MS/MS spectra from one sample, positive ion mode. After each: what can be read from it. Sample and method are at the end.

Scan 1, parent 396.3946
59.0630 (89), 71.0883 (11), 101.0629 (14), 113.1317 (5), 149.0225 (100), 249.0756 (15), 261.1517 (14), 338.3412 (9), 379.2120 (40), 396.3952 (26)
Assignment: Tentative composition C24H50N3O+. This ion alone may not settle the call. Some main peaks are unassigned, so the spectrum may be mixed. RT = 273 s

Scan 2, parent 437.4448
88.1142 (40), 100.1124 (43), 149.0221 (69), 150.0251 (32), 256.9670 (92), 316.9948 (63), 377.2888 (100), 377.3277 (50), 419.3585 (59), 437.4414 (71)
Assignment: Tentative composition C28H57N2O+. This scan alone may not settle the call. RT = 274 s

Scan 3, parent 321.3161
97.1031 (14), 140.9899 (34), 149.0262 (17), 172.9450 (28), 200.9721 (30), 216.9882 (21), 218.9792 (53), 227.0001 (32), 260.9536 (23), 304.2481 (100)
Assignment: Tentative composition C22H41O+. This scan alone may not settle the call. RT = 275 s

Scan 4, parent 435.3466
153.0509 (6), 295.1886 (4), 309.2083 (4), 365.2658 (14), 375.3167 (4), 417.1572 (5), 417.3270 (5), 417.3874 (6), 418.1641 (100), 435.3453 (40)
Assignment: Tentative composition C27H47O4+. This scan alone may not settle the call. Some main peaks are unassigned, so the spectrum may be mixed. RT = 275 s

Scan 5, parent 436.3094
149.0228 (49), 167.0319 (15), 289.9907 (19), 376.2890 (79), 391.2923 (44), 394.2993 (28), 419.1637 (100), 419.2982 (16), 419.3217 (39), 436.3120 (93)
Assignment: Precursor loses C2H2O to 394.2993, C2H4O2 to 376.2890. Formula: undetermined. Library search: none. RT = 276 s

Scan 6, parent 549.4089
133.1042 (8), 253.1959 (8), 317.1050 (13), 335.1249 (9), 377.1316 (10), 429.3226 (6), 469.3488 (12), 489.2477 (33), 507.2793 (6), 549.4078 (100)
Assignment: Formula: undetermined. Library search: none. RT = 276 s

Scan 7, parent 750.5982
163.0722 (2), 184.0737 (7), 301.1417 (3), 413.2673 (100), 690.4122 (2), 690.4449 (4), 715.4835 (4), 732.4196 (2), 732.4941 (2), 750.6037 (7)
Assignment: Candidate ion formulas, none certain: C41H85NO8P+, score 0.56. If right, neutral C41H84NO8P, [M+H]+. Assuming C41H85NO8P+: fragment formulas: 413.2673 C19H42O7P+, 184.0737 C5H15NO4P+. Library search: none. RT = 277 s

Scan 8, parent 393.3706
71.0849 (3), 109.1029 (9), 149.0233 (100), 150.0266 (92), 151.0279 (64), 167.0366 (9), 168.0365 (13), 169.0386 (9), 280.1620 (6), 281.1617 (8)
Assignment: Tentative composition C26H49O2+. This ion alone may not settle the call. Some main peaks are unassigned, so the spectrum may be mixed. RT = 278 s

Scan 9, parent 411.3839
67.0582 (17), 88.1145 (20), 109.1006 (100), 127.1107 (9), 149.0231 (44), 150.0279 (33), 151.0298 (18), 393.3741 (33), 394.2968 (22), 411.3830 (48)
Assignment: Ion formula C26H51O3+; adduct and structure open. RT = 278 s

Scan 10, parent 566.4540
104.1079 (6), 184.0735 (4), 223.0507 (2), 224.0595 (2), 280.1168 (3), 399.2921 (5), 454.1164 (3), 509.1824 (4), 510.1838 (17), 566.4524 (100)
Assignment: Low-mass fragments fit 104.1079 C5H14NO+. Formula: undetermined. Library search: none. RT = 281 s

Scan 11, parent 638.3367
223.0514 (6, C11H12O3P+), 271.2052 (6, C19H27O+), 279.1141 (8), 335.1769 (10), 397.0594 (3), 453.1220 (13, C21H27O7P2+), 509.1838 (37, C25H35O7P2+), 565.2474 (33, C29H43O7P2+), 621.3081 (100, C33H51O7P2+), 638.3357 (14, C33H54NO7P2+ (precursor))
Assignment: Tentative composition C33H54NO7P2+. RT = 281 s.
Ranked candidates for C33H50O7P2 [M+NH4]+: CC(C)(C)c1ccc(OP2OCC3(CO2)COP(=O)(Oc2ccc(C(C)(C)C)cc2C(C)(C)C)OC3)c(C(C)(C)C)c1 39% | none of these 61%

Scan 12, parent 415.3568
57.0697 (1, C4H9+), 119.0829 (4), 145.1044 (1), 151.0744 (13, C9H11O2+), 295.1932 (6), 397.3482 (5, C28H45O+), 415.3551 (100, C28H47O2+ (precursor))
Assignment: Tentative composition C28H47O2+. RT = 283 s.
Ranked candidates for C28H46O2 [M+H]+: CC(=CCCC(C)CCCC1(C)CCc2cc(O)c(C)c(C)c2O1)CCCC(C)C 16% | CC(C)=CCCC(C)CCCC(C)CCCC1(C)CCc2cc(O)c(C)c(C)c2O1 7% | CC(C)=CCCC(C)CCCC(C)CCCC1(C)CCc2c(C)c(O)cc(C)c2O1 6% | CC(=CCCC1(C)CCc2cc(O)c(C)c(C)c2O1)CCCC(C)CCCC(C)C 5% | 1-[4-(4-heptylcyclohexyl)phenyl]-2-hexoxypropan-1-one, CCCCCCCC1CCC(c2ccc(C(=O)C(C)OCCCCCC)cc2)CC1 3% | none of these 63%

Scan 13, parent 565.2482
215.1433 (3), 223.0500 (18, C4H17O6P2+), 271.2054 (5, C19H27O+), 279.1165 (9), 297.1220 (3), 335.1755 (5), 397.0600 (4, C17H19O7P2+), 453.1216 (20, C21H27O7P2+), 509.1836 (71, C25H35O7P2+), 565.2477 (100, C29H43O7P2+ (precursor))
Assignment: Tentative composition C29H43O7P2+. RT = 283 s

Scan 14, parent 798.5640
184.0734 (25, C5H15NO4P+), 621.3073 (1), 738.2254 (1), 738.2660 (2), 780.5518 (95, C44H79NO8P+), 798.5580 (100, C44H81NO9P+ (precursor))
Assignment: Likely formula C44H80NO9P ([M+H]+, ion C44H81NO9P+). This scan alone may not settle the call. RT = 284 s

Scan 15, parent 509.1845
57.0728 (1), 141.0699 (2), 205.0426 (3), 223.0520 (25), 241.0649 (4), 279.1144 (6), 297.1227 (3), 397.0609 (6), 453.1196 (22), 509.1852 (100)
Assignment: Reads as metal adduct ion. RT = 285 s

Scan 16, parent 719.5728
184.0730 (44, C5H15NO4P+), 463.3286 (1), 465.3577 (1), 659.2421 (1), 677.2663 (1), 677.2894 (1), 701.5583 (4, C39H78N2O6P+), 716.9515 (2), 717.2491 (1), 719.5687 (100, C39H80N2O7P+ (precursor))
Assignment: Likely formula C39H79N2O7P ([M+H]+, ion C39H80N2O7P+). RT = 287 s

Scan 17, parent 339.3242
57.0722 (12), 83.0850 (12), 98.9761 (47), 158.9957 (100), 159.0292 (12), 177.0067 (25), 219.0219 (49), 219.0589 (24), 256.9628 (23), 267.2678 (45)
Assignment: Low-mass fragments fit 83.0850 C6H11+. Formula: undetermined. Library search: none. RT = 296 s

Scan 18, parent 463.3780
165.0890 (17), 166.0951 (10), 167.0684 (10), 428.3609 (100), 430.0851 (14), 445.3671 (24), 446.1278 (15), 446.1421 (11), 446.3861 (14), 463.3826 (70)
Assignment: Precursor loses H2O to 445.3671. Formula: undetermined. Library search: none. RT = 297 s

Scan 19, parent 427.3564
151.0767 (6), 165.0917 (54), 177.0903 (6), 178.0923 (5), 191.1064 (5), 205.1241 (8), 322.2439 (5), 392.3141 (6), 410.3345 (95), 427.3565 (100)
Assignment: Ion formula C29H47O2+; adduct and structure open. This scan alone may not settle the call. RT = 299 s

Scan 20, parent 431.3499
167.0724 (23), 413.3441 (10, C28H45O2+), 414.3474 (14, C28H46O2+•), 431.3498 (100, C28H47O3+ (precursor))
Assignment: Tentative composition C28H47O3+. This scan alone may not settle the call. RT = 304 s

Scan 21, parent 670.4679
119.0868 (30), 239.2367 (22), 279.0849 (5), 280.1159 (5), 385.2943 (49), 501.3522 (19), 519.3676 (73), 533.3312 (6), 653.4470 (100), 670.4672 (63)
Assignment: Tentative composition C40H64NO7+. RT = 309 s

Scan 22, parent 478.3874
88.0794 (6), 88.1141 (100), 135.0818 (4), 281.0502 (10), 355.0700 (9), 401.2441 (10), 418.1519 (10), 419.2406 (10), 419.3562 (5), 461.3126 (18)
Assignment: Ion formula C29H52NO4+; adduct and structure open. This scan alone may not settle the call. Some main peaks are unassigned, so the spectrum may be mixed. RT = 314 s

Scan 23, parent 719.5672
184.0730 (38, C5H15NO4P+), 219.1758 (15, C15H23O+), 496.2771 (2), 604.5434 (2, C35H75NO4P+), 646.3829 (1), 683.5658 (1), 702.4077 (1), 702.4457 (14), 719.5677 (100, C39H80N2O7P+ (precursor))
Assignment: Likely formula C39H79N2O7P ([M+H]+, ion C39H80N2O7P+). This scan alone may not settle the call. RT = 315 s

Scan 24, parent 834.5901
184.0720 (9, C9H12O4+•), 236.2350 (10), 474.4744 (7), 492.4773 (42, C32H62NO2+), 510.4827 (7), 649.3052 (5), 649.5272 (11, C36H73O9+), 816.5817 (52, C44H82NO12+), 817.5255 (10), 834.5912 (100, C44H84NO13+ (precursor))
Assignment: A weak lead: Hex2Cer 32:1;O2, C44H83NO13, [M+H]+. RT = 316 s

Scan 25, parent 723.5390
146.9817 (1), 500.4835 (1), 540.4756 (23), 664.4688 (33, C36H68NNaO6P+), 721.2149 (1), 723.5423 (100, C39H77N2NaO6P+ (precursor))
Assignment: A weak lead: SM 34:2;O2, C39H77N2O6P, [M+Na]+. RT = 317 s

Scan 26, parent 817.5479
217.1587 (16, C15H21O+), 219.1743 (87, C15H23O+), 260.1642 (7, C16H22NO2+), 346.1758 (20, C18H24N3O4+), 564.3423 (77, C33H46N3O5+), 632.3341 (23, C36H46N3O7+), 688.3963 (30, C40H54N3O7+), 744.4603 (18, C44H62N3O7+), 782.5079 (36, C48H68N3O6+), 817.5474 (100, C48H73N4O7+ (precursor))
Assignment: Likely formula C48H69N3O7 ([M+NH4]+, ion C48H73N4O7+). RT = 322 s.
Ranked candidates for C48H69N3O7 [M+NH4]+: CC(C)(C)c1cc(Cn2c(=O)n(Cc3cc(C(C)(C)C)c(O)c(C(C)(C)C)c3)c(=O)n(C(O)c3cc(C(C)(C)C)c(O)c(C(C)(C)C)c3)c2=O)cc(C(C)(C)C)c1O (in silico) 12% | CC(C)(C)c1cc(Cn2c(=O)n(Cc3cc(C(C)(C)C)c(O)c(C(C)(C)C)c3)c(=O)n(Cc3cc(C(C)(C)C)c(O)c(C(C)(C)CO)c3)c2=O)cc(C(C)(C)C)c1O (in silico) 4% | none of these 84%

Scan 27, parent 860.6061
262.2531 (19, C18H32N+), 280.2631 (2), 488.4807 (2), 500.4833 (10, C34H62NO+), 518.4922 (67, C34H64NO2+), 536.5025 (11, C34H66NO3+), 680.5466 (4, C40H74NO7+), 800.5240 (7, C43H76O13+•), 842.5995 (72, C46H84NO12+), 860.6076 (100, C46H86NO13+ (precursor))
Assignment: A weak lead: Hex2Cer 34:2;O2, C46H85NO13, [M+H]+. RT = 323 s

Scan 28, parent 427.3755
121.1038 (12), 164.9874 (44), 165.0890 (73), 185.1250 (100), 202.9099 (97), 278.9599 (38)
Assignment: Ion formula C26H51O4+; adduct and structure open. This scan alone may not settle the call. RT = 324 s

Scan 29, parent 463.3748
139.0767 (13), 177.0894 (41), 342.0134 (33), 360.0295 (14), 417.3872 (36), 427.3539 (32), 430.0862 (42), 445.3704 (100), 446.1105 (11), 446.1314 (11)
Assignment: Ion formula C29H51O4+; adduct and structure open. This scan alone may not settle the call. RT = 324 s

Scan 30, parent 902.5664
269.2243 (1), 339.2914 (5, C21H39O3+), 623.5691 (1), 625.5171 (100), 885.5510 (15, C47H82O13P+), 902.5627 (16)
Assignment: Likely formula C47H81O13P ([M+NH4]+, ion C47H85NO13P+). Likely class: Glycerophospholipids. RT = 326 s

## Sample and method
Organism or sample type: Homo sapiens
This injection: clinical group: metabolic syndrome; material: plasma; time: visit 1
Study: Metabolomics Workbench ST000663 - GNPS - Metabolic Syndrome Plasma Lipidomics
